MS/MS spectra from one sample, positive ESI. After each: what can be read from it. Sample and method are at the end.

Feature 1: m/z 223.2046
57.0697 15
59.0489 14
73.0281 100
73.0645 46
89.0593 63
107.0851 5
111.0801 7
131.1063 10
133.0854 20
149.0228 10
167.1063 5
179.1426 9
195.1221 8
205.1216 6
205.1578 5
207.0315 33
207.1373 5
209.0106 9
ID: Likely formula C15H26O ([M+H]+, ion C15H27O+). Much of the strong signal is not assigned to this ion. Retention 1.3 min.

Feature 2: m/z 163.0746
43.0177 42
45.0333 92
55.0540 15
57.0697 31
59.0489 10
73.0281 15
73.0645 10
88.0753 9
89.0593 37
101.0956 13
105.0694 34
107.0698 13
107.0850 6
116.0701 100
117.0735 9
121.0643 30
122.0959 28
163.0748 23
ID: Likely formula C10H10O2 ([M+H]+, ion C10H11O2+). Retention 1.4 min.
Peak formulas, by exact mass: m/z 163.0748 C10H11O2+ precursor; m/z 121.0643 C8H9O+ (loss of C2H2O); m/z 107.0850 C8H11+ (loss of C2O2); m/z 105.0694 C8H9+ (loss of C2H2O2); m/z 73.0281 C3H5O2+ (loss of C7H6); m/z 59.0489 C3H7O+; m/z 55.0540 C4H7+; m/z 45.0333 C2H5O+; m/z 43.0177 C2H3O+

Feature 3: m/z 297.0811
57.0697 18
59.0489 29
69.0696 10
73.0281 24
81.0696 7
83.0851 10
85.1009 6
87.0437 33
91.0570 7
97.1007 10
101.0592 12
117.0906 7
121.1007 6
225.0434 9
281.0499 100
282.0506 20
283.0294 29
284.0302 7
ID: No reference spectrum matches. No formula scored well. By mass alone: 101.0592 C5H9O2+, 87.0437 C4H7O2+, 85.1009 C6H13+, 83.0851 C6H11+, 81.0696 C6H9+, 73.0281 C3H5O2+, 69.0696 C5H9+, 59.0489 C3H7O+, 57.0697 C4H9+. Retention 1.4 min.

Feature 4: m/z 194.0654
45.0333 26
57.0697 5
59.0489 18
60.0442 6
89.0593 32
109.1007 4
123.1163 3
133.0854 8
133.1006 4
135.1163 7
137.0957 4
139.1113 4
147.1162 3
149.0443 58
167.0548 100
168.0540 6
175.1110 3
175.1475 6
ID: Likely magnesium adduct ion: MgC8H12NO3+. Retention 1.4 min.

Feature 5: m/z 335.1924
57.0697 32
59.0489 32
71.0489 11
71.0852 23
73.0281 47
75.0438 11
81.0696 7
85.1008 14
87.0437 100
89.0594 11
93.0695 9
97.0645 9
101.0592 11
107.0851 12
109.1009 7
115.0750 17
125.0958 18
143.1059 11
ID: Best ion formula, uncertain: C13H27N4O6+. This spectrum alone may not be enough to confirm it. Retention 1.4 min.
Peak formulas, by exact mass: m/z 143.1059 C8H15O2+; m/z 125.0958 C8H13O+; m/z 115.0750 C6H11O2+; m/z 109.1009 C8H13+; m/z 107.0851 C8H11+; m/z 101.0592 C5H9O2+; m/z 97.0645 C6H9O+; m/z 93.0695 C7H9+; m/z 89.0594 C4H9O2+; m/z 87.0437 C4H7O2+; m/z 85.1008 C6H13+; m/z 81.0696 C6H9+; m/z 75.0438 C3H7O2+; m/z 73.0281 C3H5O2+; m/z 71.0852 C5H11+; m/z 71.0489 C4H7O+; m/z 59.0489 C3H7O+; m/z 57.0697 C4H9+

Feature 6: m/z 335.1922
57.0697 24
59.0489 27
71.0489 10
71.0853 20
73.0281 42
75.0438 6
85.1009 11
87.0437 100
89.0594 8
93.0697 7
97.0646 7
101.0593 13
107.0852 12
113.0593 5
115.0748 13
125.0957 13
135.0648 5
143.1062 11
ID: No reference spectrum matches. No formula scored well. By mass alone: 143.1062 C8H15O2+, 135.0648 C5H11O4+, 125.0957 C8H13O+, 115.0748 C6H11O2+, 113.0593 C6H9O2+, 107.0852 C8H11+, 101.0593 C5H9O2+, 97.0646 C6H9O+, 93.0697 C7H9+, 89.0594 C4H9O2+, 87.0437 C4H7O2+, 85.1009 C6H13+, 75.0438 C3H7O2+, 73.0281 C3H5O2+, 71.0853 C5H11+, 71.0489 C4H7O+, 59.0489 C3H7O+, 57.0697 C4H9+. Retention 1.4 min.

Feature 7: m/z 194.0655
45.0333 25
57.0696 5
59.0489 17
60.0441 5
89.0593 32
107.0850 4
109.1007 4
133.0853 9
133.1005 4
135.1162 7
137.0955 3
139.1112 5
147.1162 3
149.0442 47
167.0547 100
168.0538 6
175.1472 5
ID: Likely magnesium adduct ion: MgC8H12NO3+. Retention 1.4 min.

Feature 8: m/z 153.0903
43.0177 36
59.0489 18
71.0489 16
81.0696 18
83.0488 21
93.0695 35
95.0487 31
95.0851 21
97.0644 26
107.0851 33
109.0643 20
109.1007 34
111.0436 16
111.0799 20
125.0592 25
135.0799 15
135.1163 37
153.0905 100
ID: Likely formula C9H12O2 ([M+H]+, ion C9H13O2+). Retention 1.3 min.
Peak formulas, by exact mass: m/z 153.0905 C9H13O2+ precursor; m/z 135.0799 C9H11O+ (loss of H2O); m/z 125.0592 C7H9O2+ (loss of C2H4); m/z 111.0799 C7H11O+ (loss of C2H2O); m/z 111.0436 C6H7O2+ (loss of C3H6); m/z 109.1007 C8H13+ (loss of CO2); m/z 109.0643 C7H9O+ (loss of C2H4O); m/z 107.0851 C8H11+ (loss of CH2O2); m/z 97.0644 C6H9O+ (loss of C3H4O); m/z 95.0851 C7H11+ (loss of C2H2O2); m/z 95.0487 C6H7O+ (loss of C3H6O); m/z 93.0695 C7H9+ (loss of C2H4O2); m/z 83.0488 C5H7O+ (loss of C4H6O); m/z 81.0696 C6H9+ (loss of C3H4O2); m/z 71.0489 C4H7O+ (loss of C5H6O); m/z 59.0489 C3H7O+ (loss of C6H6O); m/z 43.0177 C2H3O+

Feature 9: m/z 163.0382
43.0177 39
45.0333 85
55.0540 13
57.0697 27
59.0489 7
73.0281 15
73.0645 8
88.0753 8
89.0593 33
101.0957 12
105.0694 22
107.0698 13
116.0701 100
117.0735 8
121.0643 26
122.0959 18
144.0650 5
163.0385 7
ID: Best ion formula, uncertain: C9H7O3+. This spectrum alone may not be enough to confirm it. Much of the strong signal is not assigned to this ion. Retention 1.4 min.

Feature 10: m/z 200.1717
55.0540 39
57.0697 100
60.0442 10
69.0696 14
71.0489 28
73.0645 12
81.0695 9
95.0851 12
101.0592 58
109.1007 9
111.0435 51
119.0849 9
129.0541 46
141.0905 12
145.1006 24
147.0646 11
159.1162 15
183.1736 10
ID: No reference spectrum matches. No formula scored well. Retention 1.3 min.

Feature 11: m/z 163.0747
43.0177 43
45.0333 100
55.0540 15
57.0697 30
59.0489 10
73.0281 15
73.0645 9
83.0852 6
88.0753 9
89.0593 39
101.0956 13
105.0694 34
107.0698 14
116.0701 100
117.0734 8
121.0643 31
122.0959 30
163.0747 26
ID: Likely formula C10H10O2 ([M+H]+, ion C10H11O2+). Retention 1.3 min.
Peak formulas, by exact mass: m/z 163.0747 C10H11O2+ precursor; m/z 121.0643 C8H9O+ (loss of C2H2O); m/z 105.0694 C8H9+ (loss of C2H2O2); m/z 73.0281 C3H5O2+ (loss of C7H6); m/z 59.0489 C3H7O+; m/z 55.0540 C4H7+; m/z 45.0333 C2H5O+; m/z 43.0177 C2H3O+

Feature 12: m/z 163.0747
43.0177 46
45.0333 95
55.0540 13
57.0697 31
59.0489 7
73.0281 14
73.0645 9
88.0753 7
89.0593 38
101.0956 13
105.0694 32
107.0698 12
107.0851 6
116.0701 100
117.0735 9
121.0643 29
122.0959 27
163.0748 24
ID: Likely formula C10H10O2 ([M+H]+, ion C10H11O2+). Retention 1.4 min.
Peak formulas, by exact mass: m/z 163.0748 C10H11O2+ precursor; m/z 121.0643 C8H9O+ (loss of C2H2O); m/z 107.0851 C8H11+ (loss of C2O2); m/z 105.0694 C8H9+ (loss of C2H2O2); m/z 73.0281 C3H5O2+ (loss of C7H6); m/z 59.0489 C3H7O+; m/z 55.0540 C4H7+; m/z 45.0333 C2H5O+; m/z 43.0177 C2H3O+

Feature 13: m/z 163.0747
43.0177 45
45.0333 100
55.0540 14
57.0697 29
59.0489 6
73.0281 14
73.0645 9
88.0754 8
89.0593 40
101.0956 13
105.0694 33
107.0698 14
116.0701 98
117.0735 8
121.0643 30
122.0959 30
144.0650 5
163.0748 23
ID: Likely formula C10H10O2 ([M+H]+, ion C10H11O2+). Retention 1.4 min.
Peak formulas, by exact mass: m/z 163.0748 C10H11O2+ precursor; m/z 121.0643 C8H9O+ (loss of C2H2O); m/z 105.0694 C8H9+ (loss of C2H2O2); m/z 73.0281 C3H5O2+ (loss of C7H6); m/z 59.0489 C3H7O+; m/z 55.0540 C4H7+; m/z 45.0333 C2H5O+; m/z 43.0177 C2H3O+

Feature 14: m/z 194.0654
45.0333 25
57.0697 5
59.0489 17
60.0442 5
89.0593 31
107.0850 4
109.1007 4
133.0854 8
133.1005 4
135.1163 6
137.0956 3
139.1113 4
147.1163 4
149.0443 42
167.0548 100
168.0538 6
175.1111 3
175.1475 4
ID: Likely magnesium adduct ion: MgC8H12NO3+. Retention 1.3 min.

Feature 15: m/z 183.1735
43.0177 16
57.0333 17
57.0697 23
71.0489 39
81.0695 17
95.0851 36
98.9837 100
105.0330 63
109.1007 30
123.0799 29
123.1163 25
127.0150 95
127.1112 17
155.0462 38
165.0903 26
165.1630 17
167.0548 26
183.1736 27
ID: Likely formula C12H22O ([M+H]+, ion C12H23O+). Much of the strong signal is not assigned to this ion. Retention 1.4 min.

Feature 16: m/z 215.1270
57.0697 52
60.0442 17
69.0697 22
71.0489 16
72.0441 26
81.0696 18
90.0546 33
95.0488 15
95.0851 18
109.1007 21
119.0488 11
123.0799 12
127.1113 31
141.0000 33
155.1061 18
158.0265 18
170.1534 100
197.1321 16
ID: Likely formula C11H18O4 ([M+H]+, ion C11H19O4+). Retention 1.4 min.

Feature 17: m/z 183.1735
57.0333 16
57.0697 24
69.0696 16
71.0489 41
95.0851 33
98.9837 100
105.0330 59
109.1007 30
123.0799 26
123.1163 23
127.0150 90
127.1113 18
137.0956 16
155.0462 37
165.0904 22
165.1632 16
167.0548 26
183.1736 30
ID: Likely formula C12H22O ([M+H]+, ion C12H23O+). Much of the strong signal is not assigned to this ion. Retention 1.4 min.

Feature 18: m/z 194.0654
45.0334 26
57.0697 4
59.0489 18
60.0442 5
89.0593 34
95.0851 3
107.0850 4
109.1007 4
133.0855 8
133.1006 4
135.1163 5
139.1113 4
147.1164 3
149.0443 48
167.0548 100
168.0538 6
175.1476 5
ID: Likely magnesium adduct ion: MgC8H12NO3+. Retention 1.4 min.

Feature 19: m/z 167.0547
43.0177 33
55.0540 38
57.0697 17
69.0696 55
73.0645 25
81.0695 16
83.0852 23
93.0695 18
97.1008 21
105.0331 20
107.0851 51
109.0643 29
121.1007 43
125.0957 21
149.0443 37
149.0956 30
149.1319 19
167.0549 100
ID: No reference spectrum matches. No formula scored well. Mass differences fit H2O to 149.0443. By mass alone: 149.0443 C5H9O5+, 43.0177 C2H3O+. Retention 1.3 min.

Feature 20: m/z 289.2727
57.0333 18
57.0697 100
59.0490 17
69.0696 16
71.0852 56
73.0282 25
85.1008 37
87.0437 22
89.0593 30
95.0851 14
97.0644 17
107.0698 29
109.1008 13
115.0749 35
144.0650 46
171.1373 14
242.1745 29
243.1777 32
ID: Likely formula C17H36O3 ([M+H]+, ion C17H37O3+). This scan alone may not settle the call. Retention 1.4 min.
Peak formulas, by exact mass: m/z 115.0749 C6H11O2+; m/z 109.1008 C8H13+; m/z 107.0698 C4H11O3+; m/z 97.0644 C6H9O+; m/z 95.0851 C7H11+; m/z 87.0437 C4H7O2+; m/z 85.1008 C6H13+; m/z 73.0282 C3H5O2+; m/z 71.0852 C5H11+; m/z 69.0696 C5H9+; m/z 59.0490 C3H7O+; m/z 57.0697 C4H9+; m/z 57.0333 C3H5O+

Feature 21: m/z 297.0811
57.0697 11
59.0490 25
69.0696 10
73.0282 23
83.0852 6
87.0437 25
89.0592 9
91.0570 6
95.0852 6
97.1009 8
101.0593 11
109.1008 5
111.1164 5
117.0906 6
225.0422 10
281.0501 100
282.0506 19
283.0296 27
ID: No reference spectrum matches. No formula scored well. By mass alone: 101.0593 C5H9O2+, 95.0852 C7H11+, 89.0592 C4H9O2+, 87.0437 C4H7O2+, 83.0852 C6H11+, 73.0282 C3H5O2+, 69.0696 C5H9+, 59.0490 C3H7O+, 57.0697 C4H9+. Retention 1.4 min.

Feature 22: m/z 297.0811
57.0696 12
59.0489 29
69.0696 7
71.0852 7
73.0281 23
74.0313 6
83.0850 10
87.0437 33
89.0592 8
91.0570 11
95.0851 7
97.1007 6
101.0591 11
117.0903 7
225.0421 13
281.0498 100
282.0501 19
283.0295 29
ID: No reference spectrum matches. No formula scored well. By mass alone: 101.0591 C5H9O2+, 95.0851 C7H11+, 89.0592 C4H9O2+, 87.0437 C4H7O2+, 83.0850 C6H11+, 73.0281 C3H5O2+, 71.0852 C5H11+, 69.0696 C5H9+, 59.0489 C3H7O+, 57.0696 C4H9+. Retention 1.4 min.

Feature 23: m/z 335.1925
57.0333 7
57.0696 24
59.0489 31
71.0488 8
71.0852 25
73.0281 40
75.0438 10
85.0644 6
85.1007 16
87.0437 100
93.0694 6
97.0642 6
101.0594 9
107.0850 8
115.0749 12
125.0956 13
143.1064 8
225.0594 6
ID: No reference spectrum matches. No formula scored well. By mass alone: 143.1064 C8H15O2+, 125.0956 C8H13O+, 115.0749 C6H11O2+, 107.0850 C8H11+, 101.0594 C5H9O2+, 97.0642 C6H9O+, 93.0694 C7H9+, 87.0437 C4H7O2+, 85.1007 C6H13+, 85.0644 C5H9O+, 75.0438 C3H7O2+, 73.0281 C3H5O2+, 71.0852 C5H11+, 71.0488 C4H7O+, 59.0489 C3H7O+, 57.0696 C4H9+, 57.0333 C3H5O+. Retention 1.3 min.

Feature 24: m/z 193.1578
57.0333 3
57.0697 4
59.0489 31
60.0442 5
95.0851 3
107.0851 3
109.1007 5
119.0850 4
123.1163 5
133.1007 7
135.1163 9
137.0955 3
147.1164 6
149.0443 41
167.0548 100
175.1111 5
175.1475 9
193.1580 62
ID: Likely formula C13H20O ([M+H]+, ion C13H21O+). Much of the strong signal is not assigned to this ion. Retention 1.3 min.

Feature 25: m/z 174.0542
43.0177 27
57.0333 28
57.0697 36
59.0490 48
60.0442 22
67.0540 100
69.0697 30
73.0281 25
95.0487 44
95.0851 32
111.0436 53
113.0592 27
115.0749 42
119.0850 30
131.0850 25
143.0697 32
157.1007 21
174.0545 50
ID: Best ion formula, uncertain: C10H8NO2+. Retention 1.3 min.

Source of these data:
Sample origin: Archangium primigenium
Mass spectrometer: Orbitrap Fusion
Sample: method: Orbitrap Fusion
Study: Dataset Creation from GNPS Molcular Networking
